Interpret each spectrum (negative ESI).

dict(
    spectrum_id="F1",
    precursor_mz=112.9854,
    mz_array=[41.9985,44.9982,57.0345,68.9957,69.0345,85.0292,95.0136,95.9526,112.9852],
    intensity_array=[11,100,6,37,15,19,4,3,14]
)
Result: C2F3O2-; most likely C2HF3O2 as [M-H]-. No structure assigned. Some main peaks are unassigned, so the spectrum may be mixed. tR 185 s. Energy setting: 30.

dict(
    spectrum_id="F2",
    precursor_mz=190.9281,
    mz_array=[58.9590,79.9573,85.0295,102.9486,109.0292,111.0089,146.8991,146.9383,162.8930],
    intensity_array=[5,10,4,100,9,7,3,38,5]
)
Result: Reads as inorganic or metal-containing ion. (p = 0.80). tR 189 s. Energy setting: 30.

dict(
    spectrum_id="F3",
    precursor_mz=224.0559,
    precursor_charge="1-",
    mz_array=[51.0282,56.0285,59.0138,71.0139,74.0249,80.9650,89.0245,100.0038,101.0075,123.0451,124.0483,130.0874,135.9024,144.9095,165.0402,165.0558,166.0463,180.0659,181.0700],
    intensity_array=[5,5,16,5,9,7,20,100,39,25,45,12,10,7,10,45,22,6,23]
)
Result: Ion formula probably C10H10NO5-. (p = 0.65). tR 191 s. Energy setting: 30.
Annotated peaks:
m/z 180.0659 C9H10NO3-
m/z 165.0558 C9H9O3-
m/z 123.0451 C7H7O2-
m/z 100.0038 C3H2NO3-
m/z 89.0245 C3H5O3-
m/z 74.0249 C2H4NO2-
m/z 71.0139 C3H3O2-
m/z 59.0138 C2H3O2-

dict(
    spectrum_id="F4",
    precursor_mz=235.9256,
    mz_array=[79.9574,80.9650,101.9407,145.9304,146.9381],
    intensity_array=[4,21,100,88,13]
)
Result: Reads as inorganic or metal-containing ion. A better scan would help confirm this. (p = 0.78). tR 191 s. Energy setting: 30.

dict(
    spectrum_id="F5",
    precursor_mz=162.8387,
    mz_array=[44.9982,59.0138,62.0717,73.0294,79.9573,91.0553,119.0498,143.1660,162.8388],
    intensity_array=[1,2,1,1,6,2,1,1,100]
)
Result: No formula scored well. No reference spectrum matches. tR 193 s. Energy setting: 30.

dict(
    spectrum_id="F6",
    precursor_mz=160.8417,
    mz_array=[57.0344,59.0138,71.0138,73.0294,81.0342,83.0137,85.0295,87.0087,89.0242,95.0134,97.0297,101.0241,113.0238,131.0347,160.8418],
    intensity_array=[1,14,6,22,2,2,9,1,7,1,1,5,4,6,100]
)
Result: No formula scored well. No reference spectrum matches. The spectrum may be mixed. tR 193 s. Energy setting: 30.

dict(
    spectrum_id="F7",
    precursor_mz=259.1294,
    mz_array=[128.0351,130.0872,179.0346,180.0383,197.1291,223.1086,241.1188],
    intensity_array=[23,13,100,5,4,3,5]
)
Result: Composition C11H19N2O5-; not identified further. Some main peaks are unassigned, so the spectrum may be mixed. The spectrum may be mixed. tR 193 s. Energy setting: 30.

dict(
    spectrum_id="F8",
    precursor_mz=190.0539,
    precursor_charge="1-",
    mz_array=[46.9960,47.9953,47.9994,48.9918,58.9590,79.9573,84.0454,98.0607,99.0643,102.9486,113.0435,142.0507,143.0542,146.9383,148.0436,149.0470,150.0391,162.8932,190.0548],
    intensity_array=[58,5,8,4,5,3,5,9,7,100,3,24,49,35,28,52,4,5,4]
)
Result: Composition C7H12NO3S-; not identified further. Some main peaks are unassigned, so the spectrum may be mixed. tR 194 s. Energy setting: 30.

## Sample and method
Species: Mus musculus
MS platform: Thermo Orbitrap Exploris 120
Preparation in this study: Ileal contents extracted with 80% methanol-water by vortex and ultrasonication at low temperature; ACQUITY UPLC HSS T3 column; Thermo Orbitrap Exploris 120, DDA, positive and negative HESI modes; QC injected periodically.
Study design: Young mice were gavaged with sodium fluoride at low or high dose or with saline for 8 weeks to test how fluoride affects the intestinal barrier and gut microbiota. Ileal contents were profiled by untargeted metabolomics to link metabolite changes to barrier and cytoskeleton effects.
Sample: material: ileal contents; extract: 80% methanol-water; dose: 12 mg/kg; treatment: sodium fluoride (gavage); time: 8 weeks; strain: C57BL/6J
Study: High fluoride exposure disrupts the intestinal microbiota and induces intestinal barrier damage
